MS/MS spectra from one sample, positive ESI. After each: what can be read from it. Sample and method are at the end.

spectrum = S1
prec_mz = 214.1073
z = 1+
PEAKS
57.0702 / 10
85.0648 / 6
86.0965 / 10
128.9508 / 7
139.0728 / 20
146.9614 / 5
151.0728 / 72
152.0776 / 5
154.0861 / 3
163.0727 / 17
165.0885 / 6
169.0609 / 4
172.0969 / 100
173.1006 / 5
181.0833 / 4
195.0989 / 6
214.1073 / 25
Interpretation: Ion C10H16NO4+, likely [M+H]+ of C10H15NO4; structure open. Retention 34 s.

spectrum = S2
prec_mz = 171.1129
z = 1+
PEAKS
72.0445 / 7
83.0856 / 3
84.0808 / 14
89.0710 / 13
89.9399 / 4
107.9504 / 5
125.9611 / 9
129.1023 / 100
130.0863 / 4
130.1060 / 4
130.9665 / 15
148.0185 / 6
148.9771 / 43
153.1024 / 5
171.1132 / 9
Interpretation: Ion C8H15N2O2+, likely [M+H]+ of C8H14N2O2; structure open. Retention 36 s.
Fragment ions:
  171.1132 precursor
  153.1024 C8H13N2O+ (H2O lost)
  129.1023 C6H13N2O+ (C2H2O lost)
  89.0710 C3H9N2O+ (C5H6O lost)
  84.0808 C5H10N+ (C3H5NO2 lost)
  72.0445 C3H6NO+ (C5H9NO lost)

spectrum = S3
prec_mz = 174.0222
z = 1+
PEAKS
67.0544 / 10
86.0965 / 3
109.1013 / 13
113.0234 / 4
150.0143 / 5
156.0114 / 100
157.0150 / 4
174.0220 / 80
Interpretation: Tentative composition C6H8NO3S+. Retention 36 s.
Fragment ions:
  174.0220 precursor
  156.0114 C6H6NO2S+ (H2O lost)
  67.0544 C5H7+
Structure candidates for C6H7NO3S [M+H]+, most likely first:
  2-(1-hydroxyethyl)-1,3-thiazole-4-carboxylic acid, CC(O)c1nc(C(=O)O)cs1 (14%)
  something else (86%)

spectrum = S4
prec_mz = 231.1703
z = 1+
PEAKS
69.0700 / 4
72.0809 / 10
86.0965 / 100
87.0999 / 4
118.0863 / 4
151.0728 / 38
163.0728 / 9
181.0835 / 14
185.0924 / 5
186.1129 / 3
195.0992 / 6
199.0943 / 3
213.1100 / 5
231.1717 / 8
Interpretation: Ion C11H23N2O3+, likely [M+H]+ of C11H22N2O3; structure open. Likely class: Carboxylic acids and derivatives. Retention 36 s.
Fragment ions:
  231.1717 precursor
  118.0863 C5H12NO2+
  86.0965 C5H12N+
  72.0809 C4H10N+
Structure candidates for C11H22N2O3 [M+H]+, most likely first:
  H-Ile-Val-OH, CCC(C)C(N)C(=O)NC(C(=O)O)C(C)C (6%)
  Leucylvaline, CC(C)CC(N)C(=O)NC(C(=O)O)C(C)C (4%)
  something else (90%)

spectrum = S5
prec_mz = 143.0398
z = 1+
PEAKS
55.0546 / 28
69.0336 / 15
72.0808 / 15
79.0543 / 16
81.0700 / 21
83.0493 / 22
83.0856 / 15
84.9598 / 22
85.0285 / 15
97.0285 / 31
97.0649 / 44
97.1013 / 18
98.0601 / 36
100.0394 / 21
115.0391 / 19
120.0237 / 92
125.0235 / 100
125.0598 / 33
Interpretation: By mass alone: 98.0601 C5H8NO+, 97.0649 C6H9O+, 83.0493 C5H7O+, 81.0700 C6H9+, 79.0543 C6H7+, 69.0336 C4H5O+. No confident formula. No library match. Retention 37 s.

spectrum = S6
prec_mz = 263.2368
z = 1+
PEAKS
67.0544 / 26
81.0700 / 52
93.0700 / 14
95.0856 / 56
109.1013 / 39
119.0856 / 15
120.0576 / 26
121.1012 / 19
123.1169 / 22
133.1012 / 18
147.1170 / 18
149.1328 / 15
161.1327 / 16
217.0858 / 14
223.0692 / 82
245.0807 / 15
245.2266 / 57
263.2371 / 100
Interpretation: Ion formula C18H31O+; adduct and structure open. Retention 38 s.
Fragment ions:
  263.2371 precursor
  245.2266 C18H29+ (H2O lost)
  161.1327 C12H17+
  149.1328 C11H17+
  147.1170 C11H15+
  133.1012 C10H13+
  123.1169 C9H15+
  119.0856 C9H11+
  109.1013 C8H13+
  95.0856 C7H11+
  93.0700 C7H9+
  81.0700 C6H9+
  67.0544 C5H7+

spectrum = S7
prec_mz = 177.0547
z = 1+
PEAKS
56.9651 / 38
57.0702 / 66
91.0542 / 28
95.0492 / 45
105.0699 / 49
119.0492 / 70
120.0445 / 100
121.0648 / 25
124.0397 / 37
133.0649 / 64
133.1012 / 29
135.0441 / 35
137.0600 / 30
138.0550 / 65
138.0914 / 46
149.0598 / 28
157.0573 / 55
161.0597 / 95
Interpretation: Tentative composition C10H9O3+. This scan alone may not settle the call. Much of the strong signal is not assigned to this ion. Retention 38 s.

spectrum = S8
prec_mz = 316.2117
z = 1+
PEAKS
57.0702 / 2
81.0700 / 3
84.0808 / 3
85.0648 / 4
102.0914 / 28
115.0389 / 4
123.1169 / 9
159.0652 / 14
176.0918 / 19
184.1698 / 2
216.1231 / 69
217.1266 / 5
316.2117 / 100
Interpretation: [M+H]+ of C16H29NO5; best candidate, uncertain: COC(=O)CCC(=O)OCCN1C(C)(C)CC(O)CC1(C)C. Retention 39 s.
Fragment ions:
  316.2117 precursor
  216.1231 C10H18NO4+
  176.0918 C7H14NO4+
  159.0652 C7H11O4+
  123.1169 C9H15+
  115.0389 C5H7O3+
  102.0914 C5H12NO+
  85.0648 C5H9O+
  84.0808 C5H10N+
  81.0700 C6H9+
Structure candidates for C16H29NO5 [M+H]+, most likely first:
  COC(=O)CCC(=O)OCCN1C(C)(C)CC(O)CC1(C)C (65%)
  C=C(CC(=O)OC)OOCCN1C(C)(C)CC(O)CC1(C)C (6%)
  COC(=O)CCC(=O)OCCN1C(C)(C)CCC(O)C1(C)C (3%)
  something else (26%)

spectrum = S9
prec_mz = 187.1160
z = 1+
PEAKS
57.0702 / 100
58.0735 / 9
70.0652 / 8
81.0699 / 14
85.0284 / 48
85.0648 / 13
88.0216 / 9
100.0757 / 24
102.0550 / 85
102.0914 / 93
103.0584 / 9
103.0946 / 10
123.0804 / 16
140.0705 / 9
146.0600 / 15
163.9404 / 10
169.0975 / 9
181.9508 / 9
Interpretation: Ion C9H16NO3+, likely [M+H]+ of C9H15NO3; structure open. The selected precursor is its M+1 isotope peak. Retention 39 s.

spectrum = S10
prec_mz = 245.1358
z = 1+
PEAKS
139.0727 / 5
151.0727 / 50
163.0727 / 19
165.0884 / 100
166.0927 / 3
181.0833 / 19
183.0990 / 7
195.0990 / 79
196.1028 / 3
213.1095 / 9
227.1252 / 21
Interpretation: Ion C8H17N6O3+, likely [M+H]+ of C8H16N6O3; structure open. Retention 40 s.
Fragment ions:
  227.1252 C8H15N6O2+ (H2O lost)
  213.1095 C7H13N6O2+ (CH4O lost)
  195.0990 C7H11N6O+ (CH6O2 lost)
  183.0990 C6H11N6O+ (C2H6O2 lost)
  181.0833 C6H9N6O+ (C2H8O2 lost)
  165.0884 C6H9N6+ (C2H8O3 lost)
  163.0727 C6H7N6+ (C2H10O3 lost)
Structure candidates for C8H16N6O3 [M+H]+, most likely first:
  COCNc1nc(NCO)nc(NCOC)n1 (30%)
  COCN(COC)c1nc(N)nc(NCO)n1 (18%)
  something else (52%)

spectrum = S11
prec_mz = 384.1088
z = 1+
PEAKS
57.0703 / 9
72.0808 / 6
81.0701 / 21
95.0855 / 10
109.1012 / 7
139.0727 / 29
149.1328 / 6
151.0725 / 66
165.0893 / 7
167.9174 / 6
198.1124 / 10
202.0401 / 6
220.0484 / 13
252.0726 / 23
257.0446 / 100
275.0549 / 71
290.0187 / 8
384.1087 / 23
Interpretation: By mass alone: 149.1328 C11H17+, 109.1012 C8H13+, 95.0855 C7H11+, 81.0701 C6H9+, 72.0808 C4H10N+, 57.0703 C4H9+. No confident formula. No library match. Retention 41 s.

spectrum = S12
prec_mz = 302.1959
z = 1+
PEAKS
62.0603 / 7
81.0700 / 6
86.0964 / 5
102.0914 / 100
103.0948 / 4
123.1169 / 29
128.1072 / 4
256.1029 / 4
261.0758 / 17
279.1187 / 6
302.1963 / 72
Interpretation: [M+H]+ of C15H27NO5; best candidate, uncertain: CC1(C)CC(OC(=O)CCC(=O)O)CC(C)(C)N1CCO. Retention 42 s.
Fragment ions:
  302.1963 precursor
  123.1169 C9H15+
  102.0914 C5H12NO+
  86.0964 C5H12N+
  81.0700 C6H9+
  62.0603 C2H8NO+
Structure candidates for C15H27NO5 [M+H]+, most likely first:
  CC1(C)CC(OC(=O)CCC(=O)O)CC(C)(C)N1CCO (62%)
  CC1(C)CC(O)CC(C)(C)N1CCOC(=O)CCC(=O)O (5%)
  CCON1C(C)(C)CC(OC(=O)CCC(=O)O)CC1(C)C (4%)
  CC(O)N1C(C)(C)CC(OC(=O)CCC(=O)O)CC1(C)C (3%)
  something else (26%)

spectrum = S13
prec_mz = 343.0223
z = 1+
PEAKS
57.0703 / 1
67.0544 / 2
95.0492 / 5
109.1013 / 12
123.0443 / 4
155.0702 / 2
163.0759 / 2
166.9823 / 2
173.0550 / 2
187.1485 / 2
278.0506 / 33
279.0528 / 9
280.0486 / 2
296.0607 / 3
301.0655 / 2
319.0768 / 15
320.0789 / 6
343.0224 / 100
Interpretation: Tentative composition C12H14Cl2N2NaO4+. This ion alone may not settle the call. Retention 44 s.

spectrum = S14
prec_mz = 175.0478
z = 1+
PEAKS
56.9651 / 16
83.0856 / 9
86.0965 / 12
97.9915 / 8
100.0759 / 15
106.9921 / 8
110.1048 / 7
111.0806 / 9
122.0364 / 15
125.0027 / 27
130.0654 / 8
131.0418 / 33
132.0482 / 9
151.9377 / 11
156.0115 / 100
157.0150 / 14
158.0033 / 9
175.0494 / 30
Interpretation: No confident formula. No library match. Retention 44 s.

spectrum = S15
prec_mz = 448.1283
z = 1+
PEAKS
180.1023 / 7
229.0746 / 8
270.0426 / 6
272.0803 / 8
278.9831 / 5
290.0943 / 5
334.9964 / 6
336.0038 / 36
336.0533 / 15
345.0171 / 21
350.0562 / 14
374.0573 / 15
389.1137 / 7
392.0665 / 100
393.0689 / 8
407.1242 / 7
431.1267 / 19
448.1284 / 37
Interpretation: Likely metal adduct ion. Retention 45 s.

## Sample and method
Species: Alternaria
Mass spectrometer: Q Exactive
Time: 3 weeks
Method: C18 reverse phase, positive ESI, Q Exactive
Extract: ethyl acetate
Material: fungal culture extract
Data set: Chemical and Genetic Fungal Diversity
Tags: LCMS, ALTERNARIA
Repository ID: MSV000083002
